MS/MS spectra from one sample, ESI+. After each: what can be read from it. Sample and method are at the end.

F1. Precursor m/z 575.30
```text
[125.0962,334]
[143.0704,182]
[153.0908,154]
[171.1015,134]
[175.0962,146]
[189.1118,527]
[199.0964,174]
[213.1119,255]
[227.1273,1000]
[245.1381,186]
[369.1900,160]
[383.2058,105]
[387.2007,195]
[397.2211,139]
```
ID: Small ions: 171.1015 C9H15O3+, 143.0704 C7H11O3+, 125.0962 C8H13O+. Formula: undetermined. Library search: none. It comes off at 270 s.

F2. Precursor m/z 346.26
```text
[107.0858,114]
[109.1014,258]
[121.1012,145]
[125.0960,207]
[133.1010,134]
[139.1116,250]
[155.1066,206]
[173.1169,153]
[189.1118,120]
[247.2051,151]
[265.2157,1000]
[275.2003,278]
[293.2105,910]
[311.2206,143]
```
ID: Small ions: 155.1066 C9H15O2+, 139.1116 C9H15O+, 133.1010 C10H13+, 125.0960 C8H13O+, 109.1014 C8H13+, 107.0858 C8H11+. Formula: undetermined. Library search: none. It comes off at 268 s.

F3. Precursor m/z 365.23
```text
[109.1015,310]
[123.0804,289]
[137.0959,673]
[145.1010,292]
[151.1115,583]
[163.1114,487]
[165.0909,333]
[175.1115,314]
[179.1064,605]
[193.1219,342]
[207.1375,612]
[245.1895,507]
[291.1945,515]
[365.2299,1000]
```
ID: Small ions: 151.1115 C10H15O+, 145.1010 C11H13+, 137.0959 C9H13O+, 123.0804 C8H11O+, 109.1015 C8H13+. Formula: undetermined. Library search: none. It comes off at 269 s.

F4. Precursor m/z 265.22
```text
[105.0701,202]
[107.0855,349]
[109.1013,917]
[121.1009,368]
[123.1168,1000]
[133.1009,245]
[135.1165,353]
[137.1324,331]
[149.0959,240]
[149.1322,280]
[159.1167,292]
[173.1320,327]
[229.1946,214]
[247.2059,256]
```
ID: Formula: undetermined. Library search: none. It comes off at 269 s.

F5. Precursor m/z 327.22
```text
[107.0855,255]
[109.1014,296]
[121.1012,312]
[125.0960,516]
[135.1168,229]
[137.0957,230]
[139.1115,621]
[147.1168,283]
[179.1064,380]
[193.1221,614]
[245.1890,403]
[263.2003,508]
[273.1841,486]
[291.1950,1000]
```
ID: Small ions: 147.1168 C11H15+, 139.1115 C9H15O+, 135.1168 C10H15+, 125.0960 C8H13O+, 109.1014 C8H13+, 107.0855 C8H11+. Formula: undetermined. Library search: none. It comes off at 268 s.

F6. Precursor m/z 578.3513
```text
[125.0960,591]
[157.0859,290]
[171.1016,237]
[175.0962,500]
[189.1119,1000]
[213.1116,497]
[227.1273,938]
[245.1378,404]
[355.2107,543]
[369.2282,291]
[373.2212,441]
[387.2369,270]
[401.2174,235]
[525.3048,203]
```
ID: Small ions: 171.1016 C9H15O3+, 157.0859 C8H13O3+, 125.0960 C8H13O+. Formula: undetermined. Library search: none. It comes off at 271 s.

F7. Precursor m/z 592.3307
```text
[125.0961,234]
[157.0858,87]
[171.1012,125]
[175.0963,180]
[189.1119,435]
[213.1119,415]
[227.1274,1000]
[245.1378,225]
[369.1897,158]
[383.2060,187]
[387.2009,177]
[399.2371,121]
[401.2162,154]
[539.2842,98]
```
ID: Small ions: 157.0858 C8H13O3+, 125.0961 C8H13O+. Formula: undetermined. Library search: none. It comes off at 268 s.

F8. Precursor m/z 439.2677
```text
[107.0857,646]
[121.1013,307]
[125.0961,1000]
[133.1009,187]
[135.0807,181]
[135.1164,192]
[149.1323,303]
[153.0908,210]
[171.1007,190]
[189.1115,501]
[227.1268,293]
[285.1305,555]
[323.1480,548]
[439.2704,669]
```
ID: Small ions: 149.1323 C11H17+, 135.1164 C10H15+, 135.0807 C9H11O+, 133.1009 C10H13+, 125.0961 C8H13O+, 107.0857 C8H11+. Formula: undetermined. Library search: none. It comes off at 269 s.

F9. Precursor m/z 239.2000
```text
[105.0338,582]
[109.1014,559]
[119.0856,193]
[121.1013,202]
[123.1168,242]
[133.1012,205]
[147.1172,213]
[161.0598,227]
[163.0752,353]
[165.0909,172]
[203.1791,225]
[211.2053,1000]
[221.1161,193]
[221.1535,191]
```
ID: Small ions: 123.1168 C9H15+, 109.1014 C8H13+. Formula: undetermined. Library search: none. It comes off at 271 s.

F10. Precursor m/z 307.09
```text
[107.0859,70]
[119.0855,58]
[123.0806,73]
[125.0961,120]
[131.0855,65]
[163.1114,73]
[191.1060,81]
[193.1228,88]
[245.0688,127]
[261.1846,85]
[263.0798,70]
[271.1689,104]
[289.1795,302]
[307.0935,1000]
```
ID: Small ions: 125.0961 C8H13O+, 123.0806 C8H11O+, 107.0859 C8H11+. Formula: undetermined. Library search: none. It comes off at 270 s.

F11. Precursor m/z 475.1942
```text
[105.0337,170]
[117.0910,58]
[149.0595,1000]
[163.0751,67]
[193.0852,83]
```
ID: Small ions: 117.0910 C6H13O2+. Formula: undetermined. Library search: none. It comes off at 272 s.

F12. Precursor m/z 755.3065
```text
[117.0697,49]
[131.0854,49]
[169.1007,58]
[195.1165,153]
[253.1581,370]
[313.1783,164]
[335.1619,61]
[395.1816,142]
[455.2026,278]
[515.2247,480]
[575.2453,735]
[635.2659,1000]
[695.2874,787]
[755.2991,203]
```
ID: Small ions: 169.1007 C13H13+. Formula: undetermined. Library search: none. It comes off at 268 s.

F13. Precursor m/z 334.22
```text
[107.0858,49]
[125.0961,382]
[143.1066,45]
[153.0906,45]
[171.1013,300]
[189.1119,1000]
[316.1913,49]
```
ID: Small ions: 125.0961 C8H13O+. Formula: undetermined. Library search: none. It comes off at 272 s.

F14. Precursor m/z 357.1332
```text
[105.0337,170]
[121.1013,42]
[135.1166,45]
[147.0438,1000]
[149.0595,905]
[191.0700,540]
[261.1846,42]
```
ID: Formula: undetermined. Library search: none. It comes off at 271 s.

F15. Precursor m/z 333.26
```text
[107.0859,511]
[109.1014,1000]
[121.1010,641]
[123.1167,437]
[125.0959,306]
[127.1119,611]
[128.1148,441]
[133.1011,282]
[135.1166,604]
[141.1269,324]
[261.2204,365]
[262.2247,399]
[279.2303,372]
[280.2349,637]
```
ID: Small ions: 135.1166 C10H15+, 133.1011 C10H13+, 127.1119 C8H15O+, 125.0959 C8H13O+, 123.1167 C9H15+, 109.1014 C8H13+, 107.0859 C8H11+. Formula: undetermined. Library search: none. It comes off at 269 s.

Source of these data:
Organisms in the study include: Homo sapiens, Felis catus
MS platform: qExactive
Sample: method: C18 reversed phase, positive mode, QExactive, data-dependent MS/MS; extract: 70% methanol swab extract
Title: Fermentation Festival Samples GNPS
Keywords: Fermentation
